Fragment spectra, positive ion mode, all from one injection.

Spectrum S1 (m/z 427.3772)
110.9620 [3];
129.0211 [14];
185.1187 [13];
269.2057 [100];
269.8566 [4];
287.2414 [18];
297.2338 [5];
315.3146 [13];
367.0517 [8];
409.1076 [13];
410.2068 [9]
Tentative composition C26H51O4+. A better scan would help confirm this. Much of the strong signal is not assigned to this ion. tR 0.7 min.

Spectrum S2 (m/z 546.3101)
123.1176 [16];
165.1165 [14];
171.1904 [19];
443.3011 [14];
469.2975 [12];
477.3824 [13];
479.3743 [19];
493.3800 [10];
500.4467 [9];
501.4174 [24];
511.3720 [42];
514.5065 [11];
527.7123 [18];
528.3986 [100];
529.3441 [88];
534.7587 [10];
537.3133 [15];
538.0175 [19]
Fragments with one fitting formula: 123.1176 C9H15+. Formula: undetermined. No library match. tR 3.2 min.

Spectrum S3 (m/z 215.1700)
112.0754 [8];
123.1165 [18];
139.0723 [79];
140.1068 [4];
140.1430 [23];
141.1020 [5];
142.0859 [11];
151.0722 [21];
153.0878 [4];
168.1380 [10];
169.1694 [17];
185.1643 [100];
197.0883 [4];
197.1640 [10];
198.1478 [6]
Fragments with one fitting formula: 140.1430 C9H18N+. Formula: undetermined. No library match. tR 3.7 min.

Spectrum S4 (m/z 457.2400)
181.0829 [7] (C8H14NaO3+);
193.0827 [5] (C9H14NaO3+);
195.0984 [14] (C9H16NaO3+);
209.0775 [3] (C9H14NaO4+);
237.1456 [5] (C12H22NaO3+);
251.1248 [9] (C12H20NaO4+);
253.1404 [16] (C12H22NaO4+);
255.1194 [5] (C11H20NaO5+);
265.1404 [5] (C13H22NaO4+ (loss of C8H16O5));
267.1196 [7] (C12H20NaO5+ (loss of C9H18O4));
291.1925 [5] (C16H28NaO3+ (loss of C5H10O6));
309.1660 [5] (C15H26NaO5+ (loss of C6H12O4));
309.2033 [12] (C16H30NaO4+ (loss of C5H8O5));
313.1609 [3] (C14H26NaO6+ (loss of C7H12O3));
325.1615 [28] (C15H26NaO6+ (loss of C6H12O3));
383.2031 [27] (C18H32NaO7+ (loss of C3H6O2));
397.2186 [11] (C19H34NaO7+ (loss of C2H4O2));
457.2391 [100] (C21H38NaO9+ precursor)
Likely formula C21H38O9 ([M+Na]+, ion C21H38NaO9+). Confidence 0.87. tR 4.7 min.

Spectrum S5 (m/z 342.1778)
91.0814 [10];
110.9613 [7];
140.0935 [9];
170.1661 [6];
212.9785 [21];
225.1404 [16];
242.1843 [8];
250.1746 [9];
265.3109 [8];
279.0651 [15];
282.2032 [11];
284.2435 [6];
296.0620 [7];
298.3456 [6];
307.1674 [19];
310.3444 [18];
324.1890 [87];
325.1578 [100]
Formula: undetermined. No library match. tR 5.8 min.

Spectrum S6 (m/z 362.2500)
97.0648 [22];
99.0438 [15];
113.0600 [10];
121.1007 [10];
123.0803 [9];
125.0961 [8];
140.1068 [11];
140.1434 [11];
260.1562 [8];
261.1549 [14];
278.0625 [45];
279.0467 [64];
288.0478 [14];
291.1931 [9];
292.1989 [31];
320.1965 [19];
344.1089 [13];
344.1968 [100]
Fragments with one fitting formula: 140.1434 C9H18N+, 125.0961 C8H13O+, 121.1007 C9H13+, 113.0600 C6H9O2+. Formula: undetermined. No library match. tR 6.6 min.

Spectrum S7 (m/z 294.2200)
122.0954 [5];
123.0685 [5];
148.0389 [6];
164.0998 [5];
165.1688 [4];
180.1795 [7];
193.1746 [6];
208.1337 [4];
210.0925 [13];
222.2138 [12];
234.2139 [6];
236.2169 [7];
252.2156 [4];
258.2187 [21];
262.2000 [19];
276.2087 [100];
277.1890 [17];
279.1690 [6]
Formula candidates: C13H32N3O2S+ (35% of fragment height). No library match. tR 6.7 min.

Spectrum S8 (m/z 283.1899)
119.0305 [8];
138.0989 [14];
181.0943 [6];
183.1073 [16];
223.1948 [3];
225.0882 [5];
237.1627 [18];
239.2441 [4];
247.1615 [7];
264.3294 [3];
265.1791 [100] (C16H25O3+ (loss of H2O))
Tentative composition C16H27O4+. A better scan would help confirm this. Confidence 0.88. tR 7.2 min.

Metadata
Species: Homo sapiens
MS platform: LTQ Orbitrap Velos
Preparation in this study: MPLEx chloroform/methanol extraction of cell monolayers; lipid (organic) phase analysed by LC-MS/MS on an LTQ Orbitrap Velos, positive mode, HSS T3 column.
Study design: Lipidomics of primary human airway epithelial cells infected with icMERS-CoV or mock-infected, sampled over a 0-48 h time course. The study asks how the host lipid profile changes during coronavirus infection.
Sample metadata: treatment: mock infection; method: lipidomics LC-MS/MS positive mode, HSS T3 column, LTQ Orbitrap Velos; time: 0 h; material: primary human airway epithelial cells
Title: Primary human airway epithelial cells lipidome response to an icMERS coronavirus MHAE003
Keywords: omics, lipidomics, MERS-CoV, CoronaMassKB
